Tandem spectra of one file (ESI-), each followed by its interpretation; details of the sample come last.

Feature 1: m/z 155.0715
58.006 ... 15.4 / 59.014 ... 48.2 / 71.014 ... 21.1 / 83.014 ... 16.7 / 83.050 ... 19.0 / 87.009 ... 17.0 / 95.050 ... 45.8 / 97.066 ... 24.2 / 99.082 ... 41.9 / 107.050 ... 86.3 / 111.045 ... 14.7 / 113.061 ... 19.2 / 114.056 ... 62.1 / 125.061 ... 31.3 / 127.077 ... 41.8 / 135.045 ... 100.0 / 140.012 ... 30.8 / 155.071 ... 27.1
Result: Composition C8H11O3-; not identified further. Estimated probability 1.00. CE 27.5.
Assigned peaks: 155.071: C8H11O3- (precursor); 127.077: C7H11O2-; 125.061: C7H9O2-; 113.061: C6H9O2-; 111.045: C6H7O2-; 107.050: C7H7O-; 99.082: C6H11O-; 97.066: C6H9O-; 95.050: C6H7O-; 87.009: C3H3O3-; 83.050: C5H7O-; 83.014: C4H3O2-; 71.014: C3H3O2-; 59.014: C2H3O2-

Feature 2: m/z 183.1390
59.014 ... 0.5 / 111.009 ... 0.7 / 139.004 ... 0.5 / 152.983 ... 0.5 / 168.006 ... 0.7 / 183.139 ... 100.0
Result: C11H19O2-; most likely C11H20O2 as [M-H]-. No structure assigned. CE 27.5.

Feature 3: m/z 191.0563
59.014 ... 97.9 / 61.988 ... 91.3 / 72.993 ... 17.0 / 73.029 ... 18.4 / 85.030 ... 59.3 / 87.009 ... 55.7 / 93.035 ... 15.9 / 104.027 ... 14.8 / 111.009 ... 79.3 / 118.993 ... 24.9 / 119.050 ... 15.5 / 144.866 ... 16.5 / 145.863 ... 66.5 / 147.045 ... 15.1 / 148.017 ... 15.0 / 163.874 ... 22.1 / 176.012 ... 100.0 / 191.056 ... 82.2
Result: Composition C7H11O6-; not identified further. CE 27.5.

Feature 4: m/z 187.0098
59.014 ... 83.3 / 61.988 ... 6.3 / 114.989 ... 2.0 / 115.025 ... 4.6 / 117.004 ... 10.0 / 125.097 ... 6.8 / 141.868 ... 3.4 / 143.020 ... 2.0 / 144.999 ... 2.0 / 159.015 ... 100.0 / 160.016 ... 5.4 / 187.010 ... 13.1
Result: Mass differences fit CO to 159.015. No formula scored well. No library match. CE 27.5.

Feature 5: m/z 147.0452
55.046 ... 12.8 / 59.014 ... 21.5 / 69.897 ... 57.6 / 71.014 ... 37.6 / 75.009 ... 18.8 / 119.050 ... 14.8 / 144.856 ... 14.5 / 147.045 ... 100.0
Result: Composition C9H7O2-; not identified further. CE 27.5.

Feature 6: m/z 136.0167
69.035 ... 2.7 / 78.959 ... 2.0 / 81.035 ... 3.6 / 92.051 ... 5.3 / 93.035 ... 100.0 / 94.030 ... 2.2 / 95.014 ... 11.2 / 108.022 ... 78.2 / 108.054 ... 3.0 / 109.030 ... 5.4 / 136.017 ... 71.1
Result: Mass differences fit CO to 108.022. Small ions: 95.014 C5H3O2-. No formula scored well. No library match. CE 27.5.

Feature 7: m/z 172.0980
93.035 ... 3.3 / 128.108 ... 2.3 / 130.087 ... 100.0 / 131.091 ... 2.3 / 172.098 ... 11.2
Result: Tentatively N-acetyl-l-leucine, CC(=O)NC(CC(C)C)C(=O)O or a related isomer (C8H15NO3, [M-H]-). Class: Carboxylic acids and derivatives. Estimated probability 0.52. CE 27.5.
Assigned peaks: 172.098: C8H14NO3- (precursor); 130.087: C6H12NO2-
Candidates for C8H15NO3 [M-H]-, with the chance of each: N-acetyl-l-leucine, CC(=O)NC(CC(C)C)C(=O)O 0.52; N-Acetyl-allo-isoleucine, CCC(C)C(NC(C)=O)C(=O)O 0.19; something else 0.29

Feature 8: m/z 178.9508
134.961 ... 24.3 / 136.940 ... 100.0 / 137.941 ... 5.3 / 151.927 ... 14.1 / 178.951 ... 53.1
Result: Reads as inorganic or metal-containing ion. Estimated probability 0.80. CE 27.5.

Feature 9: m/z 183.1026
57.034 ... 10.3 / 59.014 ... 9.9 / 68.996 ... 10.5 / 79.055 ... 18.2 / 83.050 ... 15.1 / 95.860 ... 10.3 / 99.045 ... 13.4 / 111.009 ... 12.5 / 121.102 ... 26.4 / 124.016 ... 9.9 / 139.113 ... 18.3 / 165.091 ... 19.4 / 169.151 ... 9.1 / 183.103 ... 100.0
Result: Ion formula probably C10H15O3-. Estimated probability 0.81. CE 27.5.
Assigned peaks: 183.103: C10H15O3- (precursor); 139.113: C9H15O-; 121.102: C9H13-; 111.009: C5H3O3-; 99.045: C5H7O2-; 83.050: C5H7O-; 79.055: C6H7-; 59.014: C2H3O2-; 57.034: C3H5O-
Candidates for C10H16O3 [M-H]-, with the chance of each: 8-hydroxy-3,7-dimethylocta-2,6-dienoic acid, CC(=CCCC(C)=CC(=O)O)CO 0.16; something else 0.84

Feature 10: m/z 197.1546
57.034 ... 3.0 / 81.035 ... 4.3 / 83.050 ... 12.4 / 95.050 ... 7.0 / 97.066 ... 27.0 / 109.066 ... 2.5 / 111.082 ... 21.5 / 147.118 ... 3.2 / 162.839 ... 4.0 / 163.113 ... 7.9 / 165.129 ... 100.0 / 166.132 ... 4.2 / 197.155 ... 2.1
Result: Probably FA 11:1 methyl ester, C12H22O2, as [M-H]-. Estimated probability 0.70. CE 27.5.
Assigned peaks: 197.155: C12H21O2- (precursor); 165.129: C11H17O-; 163.113: C11H15O-; 111.082: C7H11O-; 97.066: C6H9O-; 95.050: C6H7O-; 83.050: C5H7O-; 81.035: C5H5O-

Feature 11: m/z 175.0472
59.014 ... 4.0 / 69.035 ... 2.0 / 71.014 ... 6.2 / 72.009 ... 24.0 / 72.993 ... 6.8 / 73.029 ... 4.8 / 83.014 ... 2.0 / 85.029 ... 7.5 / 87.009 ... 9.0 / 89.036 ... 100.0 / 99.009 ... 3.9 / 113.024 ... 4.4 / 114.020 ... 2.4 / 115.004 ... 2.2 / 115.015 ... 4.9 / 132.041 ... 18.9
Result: Likely Allantoic acid, NC(=O)NC(NC(N)=O)C(=O)O (C4H8N4O4, [M-H]-). Estimated probability 0.87. CE 27.5.
Assigned peaks: 132.041: C3H6N3O3-; 115.015: C3H3N2O3-; 89.036: C2H5N2O2-; 72.993: C2HO3-; 72.009: C2H2NO2-; 59.014: C2H3O2- acetate or sugar cross-ring ion
Candidates for C4H8N4O4 [M-H]-, with the chance of each: Allantoic acid, NC(=O)NC(NC(N)=O)C(=O)O 0.87; something else 0.13

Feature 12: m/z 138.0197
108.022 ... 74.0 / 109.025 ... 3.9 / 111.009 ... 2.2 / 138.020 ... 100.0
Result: Formula candidates: C6H4NO3- (71% of fragment height). The first would be C6H5NO3 as [M-H]-. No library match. CE 27.5.

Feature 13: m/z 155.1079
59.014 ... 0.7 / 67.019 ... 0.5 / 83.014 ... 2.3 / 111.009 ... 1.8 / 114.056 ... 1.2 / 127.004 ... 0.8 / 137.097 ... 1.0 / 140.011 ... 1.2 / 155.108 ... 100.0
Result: C9H15O2-; most likely C9H16O2 as [M-H]-. No structure assigned. CE 27.5.

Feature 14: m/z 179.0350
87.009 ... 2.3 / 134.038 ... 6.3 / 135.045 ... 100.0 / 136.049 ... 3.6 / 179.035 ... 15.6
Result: Likely Caffeic acid, O=C(O)C=Cc1ccc(O)c(O)c1 (C9H8O4, [M-H]-). Class: Cinnamic acids and derivatives. Estimated probability 0.87. CE 27.5.
Assigned peaks: 179.035: C9H7O4- (precursor); 135.045: C8H7O2-
Candidates for C9H8O4 [M-H]-, with the chance of each: Caffeic acid, O=C(O)C=Cc1ccc(O)c(O)c1 0.87; something else 0.13

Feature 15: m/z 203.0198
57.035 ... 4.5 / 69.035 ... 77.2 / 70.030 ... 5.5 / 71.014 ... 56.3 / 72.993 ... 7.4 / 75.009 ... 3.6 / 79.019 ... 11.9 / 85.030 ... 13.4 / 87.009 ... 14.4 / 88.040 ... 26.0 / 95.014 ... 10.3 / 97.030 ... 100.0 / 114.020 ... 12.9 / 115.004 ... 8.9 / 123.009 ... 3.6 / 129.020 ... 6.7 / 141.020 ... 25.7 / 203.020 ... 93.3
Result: Tentatively Daucic acid, O=C(O)C1=CC(O)C(O)C(C(=O)O)O1 (C7H8O7, [M-H]-). Estimated probability 0.61. CE 27.5.
Assigned peaks: 203.020: C7H7O7- (precursor); 141.020: C6H5O4-; 129.020: C5H5O4-; 115.004: C4H3O4-; 97.030: C5H5O2-; 95.014: C5H3O2-; 87.009: C3H3O3-; 85.030: C4H5O2-; 79.019: C5H3O-; 72.993: C2HO3-; 71.014: C3H3O2-; 69.035: C4H5O-; 57.035: C3H5O-
Candidates for C7H8O7 [M-H]-, with the chance of each: Daucic acid, O=C(O)C1=CC(O)C(O)C(C(=O)O)O1 0.61; O=C(O)CC(O)C1OC(=O)C(O)=C1O 0.04; something else 0.35

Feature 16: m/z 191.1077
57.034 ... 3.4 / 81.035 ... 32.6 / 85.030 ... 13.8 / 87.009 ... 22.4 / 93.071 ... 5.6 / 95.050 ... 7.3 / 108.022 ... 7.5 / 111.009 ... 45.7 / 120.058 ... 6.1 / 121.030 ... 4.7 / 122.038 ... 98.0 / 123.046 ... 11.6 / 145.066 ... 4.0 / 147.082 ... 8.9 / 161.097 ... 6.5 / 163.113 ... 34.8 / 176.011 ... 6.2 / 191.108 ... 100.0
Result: C12H15O2-; most likely C12H16O2 as [M-H]-. No structure assigned. Estimated probability 0.88. CE 27.5.
Assigned peaks: 191.108: C12H15O2- (precursor); 163.113: C11H15O-; 161.097: C11H13O-; 147.082: C10H11O-; 145.066: C10H9O-; 123.046: C7H7O2-; 122.038: C7H6O2-•; 121.030: C7H5O2-; 95.050: C6H7O-; 93.071: C7H9-; 85.030: C4H5O2-; 81.035: C5H5O-
Candidates for C12H16O2 [M-H]-, with the chance of each: 5-[(E)-hex-2-enyl]benzene-1,3-diol, CCCC=CCc1cc(O)cc(O)c1 0.15; 2-methyl-5-(3-methylbut-2-enyl)benzene-1,4-diol, CC(C)=CCc1cc(O)c(C)cc1O 0.08; something else 0.77

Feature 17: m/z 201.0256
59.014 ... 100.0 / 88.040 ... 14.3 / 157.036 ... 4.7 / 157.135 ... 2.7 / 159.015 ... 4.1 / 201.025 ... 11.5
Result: No formula scored well. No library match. CE 27.5.

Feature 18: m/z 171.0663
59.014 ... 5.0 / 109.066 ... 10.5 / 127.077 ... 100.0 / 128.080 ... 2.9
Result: Ion formula probably C8H11O4-. The call may need more than this one scan. Estimated probability 0.76. CE 27.5.
Assigned peaks: 127.077: C7H11O2-; 109.066: C7H9O-; 59.014: C2H3O2-
Candidates for C8H12O4 [M-H]-, with the chance of each: 1,2-Cyclohexanedicarboxylic acid, O=C(O)C1CCCCC1C(=O)O 0.08; something else 0.92

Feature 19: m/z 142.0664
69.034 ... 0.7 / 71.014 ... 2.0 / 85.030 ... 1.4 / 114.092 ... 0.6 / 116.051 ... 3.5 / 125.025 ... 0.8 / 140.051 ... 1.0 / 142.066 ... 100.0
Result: C10H8N-; most likely C10H9N as [M-H]-. No structure assigned. CE 27.5.

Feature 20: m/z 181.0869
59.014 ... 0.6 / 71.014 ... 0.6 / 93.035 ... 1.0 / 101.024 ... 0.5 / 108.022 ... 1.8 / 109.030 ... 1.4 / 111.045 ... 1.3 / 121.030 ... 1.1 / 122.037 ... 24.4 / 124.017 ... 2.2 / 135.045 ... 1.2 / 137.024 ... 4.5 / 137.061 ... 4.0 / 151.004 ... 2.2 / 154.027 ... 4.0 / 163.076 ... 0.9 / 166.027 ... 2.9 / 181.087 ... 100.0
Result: Tentatively 4-[(3R)-3-hydroxybutyl]benzene-1,2-diol, CC(O)CCc1ccc(O)c(O)c1 (C10H14O3, [M-H]-). Estimated probability 0.65. CE 27.5.
Assigned peaks: 181.087: C10H13O3- (precursor); 137.061: C8H9O2-; 137.024: C7H5O3-; 135.045: C8H7O2-; 122.037: C7H6O2-•; 121.030: C7H5O2-; 111.045: C6H7O2-; 109.030: C6H5O2-; 93.035: C6H5O-
Candidates for C10H14O3 [M-H]-, with the chance of each: 4-[(3R)-3-hydroxybutyl]benzene-1,2-diol, CC(O)CCc1ccc(O)c(O)c1 0.65; something else 0.35

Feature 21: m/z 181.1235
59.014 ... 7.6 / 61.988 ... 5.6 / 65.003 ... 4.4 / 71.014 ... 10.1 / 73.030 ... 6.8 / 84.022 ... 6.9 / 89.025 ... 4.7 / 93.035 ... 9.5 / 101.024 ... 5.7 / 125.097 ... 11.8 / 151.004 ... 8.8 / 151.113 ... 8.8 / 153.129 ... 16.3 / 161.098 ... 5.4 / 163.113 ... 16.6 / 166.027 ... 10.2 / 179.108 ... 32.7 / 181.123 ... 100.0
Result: Composition C11H17O2-; not identified further. Estimated probability 1.00. CE 27.5.
Assigned peaks: 181.123: C11H17O2- (precursor); 163.113: C11H15O-; 153.129: C10H17O-; 151.113: C10H15O-; 125.097: C8H13O-; 93.035: C6H5O-; 73.030: C3H5O2-; 71.014: C3H3O2-; 65.003: C4HO-; 59.014: C2H3O2-

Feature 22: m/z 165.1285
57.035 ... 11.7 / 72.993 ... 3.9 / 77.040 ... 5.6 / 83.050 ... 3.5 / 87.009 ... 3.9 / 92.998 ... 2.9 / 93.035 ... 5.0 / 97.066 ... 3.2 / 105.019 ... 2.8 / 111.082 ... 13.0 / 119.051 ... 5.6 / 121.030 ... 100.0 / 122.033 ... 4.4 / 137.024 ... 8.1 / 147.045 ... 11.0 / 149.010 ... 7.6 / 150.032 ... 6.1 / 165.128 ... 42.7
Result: C11H17O-; most likely C11H18O as [M-H]-. No structure assigned. Much of the strong signal is not assigned to this ion. CE 27.5.

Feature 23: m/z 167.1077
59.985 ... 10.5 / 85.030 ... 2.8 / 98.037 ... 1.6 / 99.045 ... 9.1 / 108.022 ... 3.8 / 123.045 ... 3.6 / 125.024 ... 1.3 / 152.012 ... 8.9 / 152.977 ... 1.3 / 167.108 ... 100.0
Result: Composition C10H15O2-; not identified further. CE 27.5.

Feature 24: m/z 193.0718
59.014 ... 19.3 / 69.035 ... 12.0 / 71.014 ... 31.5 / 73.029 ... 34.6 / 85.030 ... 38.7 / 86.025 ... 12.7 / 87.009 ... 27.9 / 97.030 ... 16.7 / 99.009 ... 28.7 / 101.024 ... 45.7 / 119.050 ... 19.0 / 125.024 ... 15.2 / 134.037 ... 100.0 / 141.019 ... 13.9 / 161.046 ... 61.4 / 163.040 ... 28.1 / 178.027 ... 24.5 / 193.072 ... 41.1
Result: [M-H]- of C7H14O6; probably Quebrachitol, COC1C(O)C(O)C(O)C(O)C1O or a near isomer. Class: Organooxygen compounds. Estimated probability 0.74. CE 27.5.
Assigned peaks: 193.072: C7H13O6- (precursor); 161.046: C6H9O5-; 141.019: C6H5O4-; 125.024: C6H5O3-; 101.024: C4H5O3-; 99.009: C4H3O3-; 97.030: C5H5O2-; 87.009: C3H3O3-; 85.030: C4H5O2-; 73.029: C3H5O2-; 71.014: C3H3O2-; 69.035: C4H5O-; 59.014: C2H3O2-
Candidates for C7H14O6 [M-H]-, with the chance of each: Quebrachitol, COC1C(O)C(O)C(O)C(O)C1O 0.74; something else 0.26

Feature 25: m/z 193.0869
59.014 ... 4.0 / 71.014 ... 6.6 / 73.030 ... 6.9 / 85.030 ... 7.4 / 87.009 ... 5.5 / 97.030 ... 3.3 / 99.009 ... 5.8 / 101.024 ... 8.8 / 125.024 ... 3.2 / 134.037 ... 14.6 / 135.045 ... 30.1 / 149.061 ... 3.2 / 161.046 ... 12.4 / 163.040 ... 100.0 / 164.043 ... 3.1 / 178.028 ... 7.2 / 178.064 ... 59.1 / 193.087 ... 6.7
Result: Tentatively Methoxyeugenol, C=CCc1cc(OC)c(O)c(OC)c1 (C11H14O3, [M-H]-). Estimated probability 0.57. CE 27.5.
Assigned peaks: 193.087: C11H13O3- (precursor); 178.064: C10H10O3-•; 163.040: C9H7O3-; 135.045: C8H7O2-; 134.037: C8H6O2-•; 101.024: C4H5O3-; 99.009: C4H3O3-; 87.009: C3H3O3-; 85.030: C4H5O2-; 73.030: C3H5O2-; 71.014: C3H3O2-; 59.014: C2H3O2-
Candidates for C11H14O3 [M-H]-, with the chance of each: Methoxyeugenol, C=CCc1cc(OC)c(O)c(OC)c1 0.57; something else 0.43

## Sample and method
Source given for the study: Pterocarpus macrocarpus
Acquired on: Q Exactive
Project: Reference metabolome of Pterocarpus macrocarpus, several tissues, redundant spectra removed
